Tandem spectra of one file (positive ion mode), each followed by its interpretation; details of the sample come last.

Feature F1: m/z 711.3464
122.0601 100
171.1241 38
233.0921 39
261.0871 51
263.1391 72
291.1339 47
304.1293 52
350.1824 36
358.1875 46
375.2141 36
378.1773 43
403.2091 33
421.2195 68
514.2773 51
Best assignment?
Ranked ion formulas (unconfirmed): C34H47N8O9+ (score 0.10, explains 100%). Small ions: 171.1241 C7H15N4O+, 122.0601 C7H8NO+. It comes off at 3.1 min.

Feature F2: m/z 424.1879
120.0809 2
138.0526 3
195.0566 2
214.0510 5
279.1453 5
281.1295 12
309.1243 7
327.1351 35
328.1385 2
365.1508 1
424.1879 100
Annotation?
C18H31N3NaO5S+; most likely C18H31N3O5S as [M+Na]+. No structure assigned. Likely class: Carboxylic acids and derivatives. This ion alone may not settle the call. It comes off at 3.2 min.
Annotated peaks: m/z 424.1879 C18H31N3NaO5S+ (precursor) | m/z 327.1351 C13H24N2NaO4S+ (C5H7NO lost) | m/z 309.1243 C13H22N2NaO3S+ | m/z 281.1295 C12H22N2NaO2S+ | m/z 195.0566 C7H12N2NaOS+ | m/z 138.0526 C5H9NNaO2+ | m/z 120.0809 C8H10N+

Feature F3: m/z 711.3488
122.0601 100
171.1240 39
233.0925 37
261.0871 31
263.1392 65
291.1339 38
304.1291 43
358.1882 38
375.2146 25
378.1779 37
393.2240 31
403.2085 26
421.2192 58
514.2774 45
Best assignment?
Small ions: 171.1240 C7H15N4O+, 122.0601 C7H8NO+. It comes off at 3.2 min.

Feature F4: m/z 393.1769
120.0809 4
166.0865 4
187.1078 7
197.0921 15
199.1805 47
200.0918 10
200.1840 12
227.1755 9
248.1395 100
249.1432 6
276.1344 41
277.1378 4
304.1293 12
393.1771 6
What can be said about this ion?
Tentative composition C18H25N4O6+. It comes off at 3.3 min.
Annotated peaks: m/z 393.1771 C18H25N4O6+ (precursor) | m/z 304.1293 C15H18N3O4+ (C3H7NO2 lost) | m/z 276.1344 C14H18N3O3+ | m/z 248.1395 C13H18N3O2+ | m/z 200.0918 C9H14NO4+ | m/z 197.0921 C9H13N2O3+ | m/z 187.1078 C8H15N2O3+ | m/z 166.0865 C9H12NO2+

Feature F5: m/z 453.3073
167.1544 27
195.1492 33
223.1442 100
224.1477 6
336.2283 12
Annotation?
C23H41N4O5+; most likely C23H40N4O5 as [M+H]+. No structure assigned. It comes off at 3.3 min.
Annotated peaks: m/z 336.2283 C18H30N3O3+ | m/z 223.1442 C12H19N2O2+ | m/z 195.1492 C11H19N2O+ | m/z 167.1544 C10H19N2+

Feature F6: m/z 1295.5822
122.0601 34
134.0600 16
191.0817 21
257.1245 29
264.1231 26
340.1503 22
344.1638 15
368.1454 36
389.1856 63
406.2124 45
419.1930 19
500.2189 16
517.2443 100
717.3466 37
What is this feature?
Small ions: 122.0601 C7H8NO+. It comes off at 3.5 min.

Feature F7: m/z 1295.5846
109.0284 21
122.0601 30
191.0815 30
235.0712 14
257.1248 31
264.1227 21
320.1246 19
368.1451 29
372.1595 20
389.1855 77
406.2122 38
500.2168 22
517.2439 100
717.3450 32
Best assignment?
Small ions: 122.0601 C7H8NO+, 109.0284 C6H5O2+. It comes off at 3.6 min.

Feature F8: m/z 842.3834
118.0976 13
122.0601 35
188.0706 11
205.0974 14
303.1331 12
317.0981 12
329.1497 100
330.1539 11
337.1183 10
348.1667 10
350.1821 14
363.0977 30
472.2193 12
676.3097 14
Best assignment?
Small ions: 122.0601 C7H8NO+, 118.0976 C4H12N3O+. It comes off at 3.6 min.

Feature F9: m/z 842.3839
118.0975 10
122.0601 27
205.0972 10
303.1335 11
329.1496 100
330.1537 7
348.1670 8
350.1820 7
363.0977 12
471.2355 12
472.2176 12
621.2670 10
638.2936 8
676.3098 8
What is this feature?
Small ions: 122.0601 C7H8NO+, 118.0975 C4H12N3O+. It comes off at 3.7 min.

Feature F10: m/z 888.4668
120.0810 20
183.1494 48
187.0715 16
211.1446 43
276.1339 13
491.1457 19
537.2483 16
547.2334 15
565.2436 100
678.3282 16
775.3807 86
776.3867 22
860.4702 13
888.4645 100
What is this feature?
Neutral losses: CO to 860.4702. Small ions: 120.0810 C8H10N+. Commonly read as 120.0810 (phenylalanine immonium), though other structures fit. It comes off at 3.8 min.

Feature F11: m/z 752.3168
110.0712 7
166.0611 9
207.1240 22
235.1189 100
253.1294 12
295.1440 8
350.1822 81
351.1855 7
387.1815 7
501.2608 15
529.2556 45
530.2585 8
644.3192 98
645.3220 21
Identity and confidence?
Ranked ion formulas (unconfirmed): C38H50N5O7S2+ (score 0.09, explains 100%). Small ions: 110.0712 C5H8N3+. It comes off at 3.8 min.

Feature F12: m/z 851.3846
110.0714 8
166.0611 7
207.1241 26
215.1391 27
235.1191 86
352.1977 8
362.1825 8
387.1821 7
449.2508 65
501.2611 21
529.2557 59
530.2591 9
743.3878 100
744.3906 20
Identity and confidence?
Small ions: 110.0714 C5H8N3+. It comes off at 4.0 min.

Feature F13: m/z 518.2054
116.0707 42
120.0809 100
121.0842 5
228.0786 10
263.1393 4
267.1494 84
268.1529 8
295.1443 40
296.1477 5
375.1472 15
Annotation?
C25H33N3O7P+; most likely C25H32N3O7P as [M+H]+. No structure assigned. Likely class: Carboxylic acids and derivatives. It comes off at 4.0 min.
Annotated peaks: m/z 375.1472 C19H24N2O4P+ | m/z 295.1443 C18H19N2O2+ | m/z 267.1494 C17H19N2O+ | m/z 228.0786 C10H15NO3P+ | m/z 120.0809 C8H10N+ | m/z 116.0707 C5H10NO2+

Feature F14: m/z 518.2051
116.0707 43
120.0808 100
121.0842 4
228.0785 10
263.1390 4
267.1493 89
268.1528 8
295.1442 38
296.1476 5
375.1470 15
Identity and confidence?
C25H33N3O7P+; most likely C25H32N3O7P as [M+H]+. No structure assigned. Likely class: Carboxylic acids and derivatives. It comes off at 4.1 min.
Annotated peaks: m/z 375.1470 C19H24N2O4P+ | m/z 295.1442 C18H19N2O2+ | m/z 267.1493 C17H19N2O+ | m/z 263.1390 C14H19N2O3+ | m/z 228.0785 C10H15NO3P+ | m/z 120.0808 C8H10N+ | m/z 116.0707 C5H10NO2+

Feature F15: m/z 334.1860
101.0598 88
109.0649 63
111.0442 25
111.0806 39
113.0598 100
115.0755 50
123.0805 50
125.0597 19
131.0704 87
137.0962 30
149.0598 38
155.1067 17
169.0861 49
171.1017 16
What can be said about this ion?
C15H28NO7+; most likely C15H24O7 as [M+NH4]+. No structure assigned. It comes off at 4.4 min.
Annotated peaks: m/z 171.1017 C9H15O3+ | m/z 169.0861 C9H13O3+ | m/z 155.1067 C9H15O2+ | m/z 149.0598 C9H9O2+ | m/z 137.0962 C9H13O+ | m/z 131.0704 C6H11O3+ | m/z 125.0597 C7H9O2+ | m/z 123.0805 C8H11O+ | m/z 115.0755 C6H11O2+ | m/z 113.0598 C6H9O2+ | m/z 111.0806 C7H11O+ | m/z 111.0442 C6H7O2+ | m/z 109.0649 C7H9O+ | m/z 101.0598 C5H9O2+

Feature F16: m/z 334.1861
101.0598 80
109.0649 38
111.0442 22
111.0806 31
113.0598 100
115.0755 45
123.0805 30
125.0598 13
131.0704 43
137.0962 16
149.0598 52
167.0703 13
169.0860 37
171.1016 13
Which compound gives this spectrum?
C15H28NO7+; most likely C15H24O7 as [M+NH4]+. No structure assigned. It comes off at 4.5 min.
Annotated peaks: m/z 171.1016 C9H15O3+ | m/z 169.0860 C9H13O3+ | m/z 167.0703 C9H11O3+ | m/z 149.0598 C9H9O2+ | m/z 137.0962 C9H13O+ | m/z 131.0704 C6H11O3+ | m/z 125.0598 C7H9O2+ | m/z 123.0805 C8H11O+ | m/z 115.0755 C6H11O2+ | m/z 113.0598 C6H9O2+ | m/z 111.0806 C7H11O+ | m/z 111.0442 C6H7O2+ | m/z 109.0649 C7H9O+ | m/z 101.0598 C5H9O2+

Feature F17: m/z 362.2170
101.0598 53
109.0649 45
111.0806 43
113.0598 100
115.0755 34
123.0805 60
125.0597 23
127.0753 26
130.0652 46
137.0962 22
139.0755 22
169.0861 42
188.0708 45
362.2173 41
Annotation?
Tentative composition C17H32NO7+. It comes off at 4.5 min.
Annotated peaks: m/z 362.2173 C17H32NO7+ (precursor) | m/z 188.0708 C11H10NO2+ | m/z 169.0861 C9H13O3+ | m/z 139.0755 C8H11O2+ | m/z 137.0962 C9H13O+ | m/z 127.0753 C7H11O2+ | m/z 125.0597 C7H9O2+ | m/z 123.0805 C8H11O+ | m/z 115.0755 C6H11O2+ | m/z 113.0598 C6H9O2+ | m/z 111.0806 C7H11O+ | m/z 109.0649 C7H9O+ | m/z 101.0598 C5H9O2+

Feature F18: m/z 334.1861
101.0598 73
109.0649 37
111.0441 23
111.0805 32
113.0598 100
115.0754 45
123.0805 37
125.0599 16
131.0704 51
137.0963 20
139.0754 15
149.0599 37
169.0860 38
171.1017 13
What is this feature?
C15H28NO7+; most likely C15H24O7 as [M+NH4]+. No structure assigned. It comes off at 4.6 min.
Annotated peaks: m/z 171.1017 C9H15O3+ | m/z 169.0860 C9H13O3+ | m/z 149.0599 C9H9O2+ | m/z 139.0754 C8H11O2+ | m/z 137.0963 C9H13O+ | m/z 131.0704 C6H11O3+ | m/z 125.0599 C7H9O2+ | m/z 123.0805 C8H11O+ | m/z 115.0754 C6H11O2+ | m/z 113.0598 C6H9O2+ | m/z 111.0805 C7H11O+ | m/z 111.0441 C6H7O2+ | m/z 109.0649 C7H9O+ | m/z 101.0598 C5H9O2+

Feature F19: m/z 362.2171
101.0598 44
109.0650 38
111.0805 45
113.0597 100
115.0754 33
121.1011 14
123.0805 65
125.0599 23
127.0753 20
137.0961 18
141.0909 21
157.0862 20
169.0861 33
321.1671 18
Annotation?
C17H32NO7+; most likely C17H28O7 as [M+NH4]+. No structure assigned. It comes off at 4.6 min.
Annotated peaks: m/z 169.0861 C9H13O3+ | m/z 157.0862 C8H13O3+ | m/z 141.0909 C8H13O2+ | m/z 137.0961 C9H13O+ | m/z 127.0753 C7H11O2+ | m/z 125.0599 C7H9O2+ | m/z 123.0805 C8H11O+ | m/z 121.1011 C9H13+ | m/z 115.0754 C6H11O2+ | m/z 113.0597 C6H9O2+ | m/z 111.0805 C7H11O+ | m/z 109.0650 C7H9O+ | m/z 101.0598 C5H9O2+

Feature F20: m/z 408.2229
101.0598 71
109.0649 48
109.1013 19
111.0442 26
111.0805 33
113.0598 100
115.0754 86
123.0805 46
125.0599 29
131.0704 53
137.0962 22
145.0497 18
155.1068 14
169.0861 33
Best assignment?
C18H34NO9+; most likely C18H30O9 as [M+NH4]+. No structure assigned. It comes off at 4.6 min.
Annotated peaks: m/z 169.0861 C9H13O3+ | m/z 155.1068 C9H15O2+ | m/z 145.0497 C6H9O4+ | m/z 137.0962 C9H13O+ | m/z 131.0704 C6H11O3+ | m/z 125.0599 C7H9O2+ | m/z 123.0805 C8H11O+ | m/z 115.0754 C6H11O2+ | m/z 113.0598 C6H9O2+ | m/z 111.0805 C7H11O+ | m/z 111.0442 C6H7O2+ | m/z 109.1013 C8H13+ | m/z 109.0649 C7H9O+ | m/z 101.0598 C5H9O2+

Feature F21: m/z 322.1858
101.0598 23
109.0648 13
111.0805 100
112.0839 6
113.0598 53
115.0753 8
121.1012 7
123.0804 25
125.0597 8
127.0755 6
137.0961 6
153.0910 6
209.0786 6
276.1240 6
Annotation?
C14H28NO7+; most likely C14H24O7 as [M+NH4]+. No structure assigned. It comes off at 4.7 min.
Annotated peaks: m/z 153.0910 C9H13O2+ | m/z 137.0961 C9H13O+ | m/z 127.0755 C7H11O2+ | m/z 125.0597 C7H9O2+ | m/z 123.0804 C8H11O+ | m/z 121.1012 C9H13+ | m/z 115.0753 C6H11O2+ | m/z 113.0598 C6H9O2+ | m/z 111.0805 C7H11O+ | m/z 109.0648 C7H9O+ | m/z 101.0598 C5H9O2+

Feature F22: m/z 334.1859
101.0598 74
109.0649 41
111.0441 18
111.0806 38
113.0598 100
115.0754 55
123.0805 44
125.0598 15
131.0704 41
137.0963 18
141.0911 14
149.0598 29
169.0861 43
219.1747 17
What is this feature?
C15H28NO7+; most likely C15H24O7 as [M+NH4]+. No structure assigned. It comes off at 4.7 min.
Annotated peaks: m/z 169.0861 C9H13O3+ | m/z 149.0598 C9H9O2+ | m/z 141.0911 C8H13O2+ | m/z 137.0963 C9H13O+ | m/z 131.0704 C6H11O3+ | m/z 125.0598 C7H9O2+ | m/z 123.0805 C8H11O+ | m/z 115.0754 C6H11O2+ | m/z 113.0598 C6H9O2+ | m/z 111.0806 C7H11O+ | m/z 111.0441 C6H7O2+ | m/z 109.0649 C7H9O+ | m/z 101.0598 C5H9O2+

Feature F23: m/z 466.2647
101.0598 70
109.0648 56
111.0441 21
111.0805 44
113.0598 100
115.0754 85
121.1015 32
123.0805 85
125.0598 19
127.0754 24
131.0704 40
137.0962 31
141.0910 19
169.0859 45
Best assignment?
C21H40NO10+; most likely C21H36O10 as [M+NH4]+. No structure assigned. It comes off at 4.7 min.
Annotated peaks: m/z 169.0859 C9H13O3+ | m/z 141.0910 C8H13O2+ | m/z 137.0962 C9H13O+ | m/z 131.0704 C6H11O3+ | m/z 127.0754 C7H11O2+ | m/z 125.0598 C7H9O2+ | m/z 123.0805 C8H11O+ | m/z 121.1015 C9H13+ | m/z 115.0754 C6H11O2+ | m/z 113.0598 C6H9O2+ | m/z 111.0805 C7H11O+ | m/z 111.0441 C6H7O2+ | m/z 109.0648 C7H9O+ | m/z 101.0598 C5H9O2+

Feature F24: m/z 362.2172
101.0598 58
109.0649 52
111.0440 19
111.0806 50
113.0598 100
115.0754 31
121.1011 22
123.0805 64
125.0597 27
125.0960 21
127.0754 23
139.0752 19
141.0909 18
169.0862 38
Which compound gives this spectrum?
C17H32NO7+; most likely C17H28O7 as [M+NH4]+. No structure assigned. It comes off at 4.7 min.
Annotated peaks: m/z 169.0862 C9H13O3+ | m/z 141.0909 C8H13O2+ | m/z 139.0752 C8H11O2+ | m/z 127.0754 C7H11O2+ | m/z 125.0960 C8H13O+ | m/z 125.0597 C7H9O2+ | m/z 123.0805 C8H11O+ | m/z 121.1011 C9H13+ | m/z 115.0754 C6H11O2+ | m/z 113.0598 C6H9O2+ | m/z 111.0806 C7H11O+ | m/z 111.0440 C6H7O2+ | m/z 109.0649 C7H9O+ | m/z 101.0598 C5H9O2+

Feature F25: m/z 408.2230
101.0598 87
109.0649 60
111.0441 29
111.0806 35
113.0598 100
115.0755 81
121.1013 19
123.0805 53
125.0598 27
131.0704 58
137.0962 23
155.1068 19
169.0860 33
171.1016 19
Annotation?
C18H34NO9+; most likely C18H30O9 as [M+NH4]+. No structure assigned. It comes off at 4.7 min.
Annotated peaks: m/z 171.1016 C9H15O3+ | m/z 169.0860 C9H13O3+ | m/z 155.1068 C9H15O2+ | m/z 137.0962 C9H13O+ | m/z 131.0704 C6H11O3+ | m/z 125.0598 C7H9O2+ | m/z 123.0805 C8H11O+ | m/z 121.1013 C9H13+ | m/z 115.0755 C6H11O2+ | m/z 113.0598 C6H9O2+ | m/z 111.0806 C7H11O+ | m/z 111.0441 C6H7O2+ | m/z 109.0649 C7H9O+ | m/z 101.0598 C5H9O2+

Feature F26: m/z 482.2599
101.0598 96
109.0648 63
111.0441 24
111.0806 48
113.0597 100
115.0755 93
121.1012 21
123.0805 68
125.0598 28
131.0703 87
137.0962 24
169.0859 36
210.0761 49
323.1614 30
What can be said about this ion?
Tentative composition C21H40NO11+. The call may need more than this one scan. It comes off at 4.7 min.
Annotated peaks: m/z 210.0761 C10H12NO4+ | m/z 169.0859 C9H13O3+ | m/z 137.0962 C9H13O+ | m/z 131.0703 C6H11O3+ | m/z 125.0598 C7H9O2+ | m/z 123.0805 C8H11O+ | m/z 121.1012 C9H13+ | m/z 115.0755 C6H11O2+ | m/z 113.0597 C6H9O2+ | m/z 111.0806 C7H11O+ | m/z 111.0441 C6H7O2+ | m/z 109.0648 C7H9O+ | m/z 101.0598 C5H9O2+

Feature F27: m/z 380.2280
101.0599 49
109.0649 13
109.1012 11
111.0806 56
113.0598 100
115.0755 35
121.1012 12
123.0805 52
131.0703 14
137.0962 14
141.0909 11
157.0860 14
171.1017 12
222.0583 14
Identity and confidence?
C17H34NO8+; most likely C17H30O8 as [M+NH4]+. No structure assigned. It comes off at 4.8 min.
Annotated peaks: m/z 171.1017 C9H15O3+ | m/z 157.0860 C8H13O3+ | m/z 141.0909 C8H13O2+ | m/z 137.0962 C9H13O+ | m/z 131.0703 C6H11O3+ | m/z 123.0805 C8H11O+ | m/z 121.1012 C9H13+ | m/z 115.0755 C6H11O2+ | m/z 113.0598 C6H9O2+ | m/z 111.0806 C7H11O+ | m/z 109.1012 C8H13+ | m/z 109.0649 C7H9O+ | m/z 101.0599 C5H9O2+

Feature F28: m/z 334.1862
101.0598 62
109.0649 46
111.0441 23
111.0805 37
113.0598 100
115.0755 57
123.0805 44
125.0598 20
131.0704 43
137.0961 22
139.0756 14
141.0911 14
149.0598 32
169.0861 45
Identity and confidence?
C15H28NO7+; most likely C15H24O7 as [M+NH4]+. No structure assigned. It comes off at 4.8 min.
Annotated peaks: m/z 169.0861 C9H13O3+ | m/z 149.0598 C9H9O2+ | m/z 141.0911 C8H13O2+ | m/z 139.0756 C8H11O2+ | m/z 137.0961 C9H13O+ | m/z 131.0704 C6H11O3+ | m/z 125.0598 C7H9O2+ | m/z 123.0805 C8H11O+ | m/z 115.0755 C6H11O2+ | m/z 113.0598 C6H9O2+ | m/z 111.0805 C7H11O+ | m/z 111.0441 C6H7O2+ | m/z 109.0649 C7H9O+ | m/z 101.0598 C5H9O2+

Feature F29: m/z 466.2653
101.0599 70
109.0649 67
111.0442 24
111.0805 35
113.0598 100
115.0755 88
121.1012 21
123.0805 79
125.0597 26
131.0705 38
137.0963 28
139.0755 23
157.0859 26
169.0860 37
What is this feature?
C21H40NO10+; most likely C21H36O10 as [M+NH4]+. No structure assigned. It comes off at 4.8 min.
Annotated peaks: m/z 169.0860 C9H13O3+ | m/z 157.0859 C8H13O3+ | m/z 139.0755 C8H11O2+ | m/z 137.0963 C9H13O+ | m/z 131.0705 C6H11O3+ | m/z 125.0597 C7H9O2+ | m/z 123.0805 C8H11O+ | m/z 121.1012 C9H13+ | m/z 115.0755 C6H11O2+ | m/z 113.0598 C6H9O2+ | m/z 111.0805 C7H11O+ | m/z 111.0442 C6H7O2+ | m/z 109.0649 C7H9O+ | m/z 101.0599 C5H9O2+

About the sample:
Source: Streptomyces sp. BK042
Instrument: Q Exactive
Study design: Bacterial isolates from Populus trees were each grown in R2A medium, and their culture supernatants were profiled by LC-MS/MS. The study surveys the metabolite output of 153 isolates, with culture medium blanks as controls.
Run details: material: culture supernatant; strain: Streptomyces sp. BK042; extract: methanol-water (1:1); method: C18 reverse phase, positive mode, Q Exactive; medium: R2A
Study: Populus trees 153 microbial isolates
Accession: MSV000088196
